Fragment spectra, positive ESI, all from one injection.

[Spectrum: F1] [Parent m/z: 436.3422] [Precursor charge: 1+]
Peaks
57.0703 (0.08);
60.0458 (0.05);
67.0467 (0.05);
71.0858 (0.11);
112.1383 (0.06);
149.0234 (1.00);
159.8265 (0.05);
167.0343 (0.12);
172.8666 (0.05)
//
Ion C26H46NO4+, likely [M+NH4]+ of C26H42O4; structure open. Likely class: Benzene and substituted derivatives. tR 1.7 min.
Structure candidates for C26H42O4 [M+NH4]+, most likely first: Dinonyl phthalate, CCCCCCCCCOC(=O)c1ccccc1C(=O)OCCCCCCCCC (0.11) | Octyl decyl phthalate, CCCCCCCCCCOC(=O)c1ccccc1C(=O)OCCCCCCCC (0.05) | 1-O-heptyl 2-O-undecyl benzene-1,2-dicarboxylate, CCCCCCCCCCCOC(=O)c1ccccc1C(=O)OCCCCCCC (0.04) | bis(2-ethylheptyl) benzene-1,2-dicarboxylate, CCCCCC(CC)COC(=O)c1ccccc1C(=O)OCC(CC)CCCCC (0.03) | none of these (0.77)
Annotated peaks: 57.0703 C4H9+ | 71.0858 C5H11+ | 149.0234 C8H5O3+ | 167.0343 C8H7O4+

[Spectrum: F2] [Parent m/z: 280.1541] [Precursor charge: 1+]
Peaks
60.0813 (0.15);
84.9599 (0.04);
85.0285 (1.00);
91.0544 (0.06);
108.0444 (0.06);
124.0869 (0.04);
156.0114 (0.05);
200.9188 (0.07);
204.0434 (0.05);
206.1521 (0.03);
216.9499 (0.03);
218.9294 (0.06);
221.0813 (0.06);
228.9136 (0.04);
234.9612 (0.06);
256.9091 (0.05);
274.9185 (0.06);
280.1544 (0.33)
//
Best ion formula, uncertain: C15H22NO4+. tR 2.2 min.
Annotated peaks: 60.0813 C3H10N+ | 85.0285 C4H5O2+ | 91.0544 C7H7+ | 108.0444 C6H6NO+ | 221.0813 C12H13O4+ (C3H9N lost) | 280.1544 C15H22NO4+ precursor

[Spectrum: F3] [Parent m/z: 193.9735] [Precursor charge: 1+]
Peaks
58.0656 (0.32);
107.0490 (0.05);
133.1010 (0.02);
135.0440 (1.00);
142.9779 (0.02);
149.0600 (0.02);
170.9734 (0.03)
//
Formula: undetermined. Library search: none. tR 2.8 min.

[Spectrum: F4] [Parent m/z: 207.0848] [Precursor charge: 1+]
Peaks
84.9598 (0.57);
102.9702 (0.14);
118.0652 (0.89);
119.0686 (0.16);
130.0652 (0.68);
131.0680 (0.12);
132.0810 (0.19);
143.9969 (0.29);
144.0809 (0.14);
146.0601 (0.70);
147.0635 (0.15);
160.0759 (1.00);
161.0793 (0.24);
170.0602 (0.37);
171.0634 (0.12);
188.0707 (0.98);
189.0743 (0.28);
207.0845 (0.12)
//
Tentatively Indolelactic acid, O=C(O)C(O)Cc1c[nH]c2ccccc12 (C11H11NO3, [M+H]+). What was isolated is the M+1 isotope of that ion. tR 2.8 min.

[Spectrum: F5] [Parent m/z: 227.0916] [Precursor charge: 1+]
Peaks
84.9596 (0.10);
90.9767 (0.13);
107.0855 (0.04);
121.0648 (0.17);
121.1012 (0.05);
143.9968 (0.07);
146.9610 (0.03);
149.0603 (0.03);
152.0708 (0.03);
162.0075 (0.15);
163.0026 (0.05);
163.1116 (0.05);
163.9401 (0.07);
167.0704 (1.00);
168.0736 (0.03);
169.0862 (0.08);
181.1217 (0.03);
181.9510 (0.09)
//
Ion C11H15O5+, likely [M+H]+ of C11H14O5; structure open. A better scan would help confirm this. tR 3.4 min.
Annotated peaks: 107.0855 C8H11+ | 121.0648 C8H9O+ | 121.1012 C9H13+ | 167.0704 C9H11O3+ (C2H4O2 lost) | 169.0862 C9H13O3+ (C2H2O2 lost)

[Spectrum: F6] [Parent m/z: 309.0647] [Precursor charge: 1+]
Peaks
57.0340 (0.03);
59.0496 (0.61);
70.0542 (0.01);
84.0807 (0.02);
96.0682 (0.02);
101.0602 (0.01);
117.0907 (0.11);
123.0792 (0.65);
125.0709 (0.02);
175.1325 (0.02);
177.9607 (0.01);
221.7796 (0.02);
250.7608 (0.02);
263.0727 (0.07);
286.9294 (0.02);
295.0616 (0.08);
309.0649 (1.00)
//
Best ion formula, uncertain: C12H13N4O4S+. This ion alone may not settle the call. tR 3.5 min.
Annotated peaks: 57.0340 C3H5O+ | 59.0496 C3H7O+ | 123.0792 C6H9N3+• | 309.0649 C12H13N4O4S+ precursor

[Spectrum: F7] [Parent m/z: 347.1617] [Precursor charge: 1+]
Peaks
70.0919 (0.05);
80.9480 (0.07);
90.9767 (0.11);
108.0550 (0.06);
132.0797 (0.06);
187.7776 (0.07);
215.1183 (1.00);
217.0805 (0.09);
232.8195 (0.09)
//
Best ion formula, uncertain: C18H23N2O5+. A better scan would help confirm this. tR 3.7 min.
Annotated peaks: 215.1183 C13H15N2O+

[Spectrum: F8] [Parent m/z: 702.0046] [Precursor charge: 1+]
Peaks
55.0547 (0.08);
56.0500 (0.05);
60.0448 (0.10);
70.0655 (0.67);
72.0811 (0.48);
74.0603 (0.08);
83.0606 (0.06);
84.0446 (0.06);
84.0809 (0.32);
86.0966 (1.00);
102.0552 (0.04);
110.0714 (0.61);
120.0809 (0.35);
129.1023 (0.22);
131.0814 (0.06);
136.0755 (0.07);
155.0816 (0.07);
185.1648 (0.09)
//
Fragments with one fitting formula: 155.0816 C7H11N2O2+, 136.0755 C8H10NO+, 131.0814 C5H11N2O2+, 129.1023 C6H13N2O+, 120.0809 C8H10N+, 110.0714 C5H8N3+, 86.0966 C5H12N+, 84.0809 C5H10N+, 84.0446 C4H6NO+, 83.0606 C4H7N2+, 74.0603 C3H8NO+, 72.0811 C4H10N+, 70.0655 C4H8N+, 60.0448 C2H6NO+, 55.0547 C4H7+. Often a marker: 120.0809 (phenylalanine immonium), 110.0714 (histidine immonium), 86.0966 (leucine or isoleucine immonium); isomers are possible. Formula: undetermined. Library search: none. tR 4.4 min.
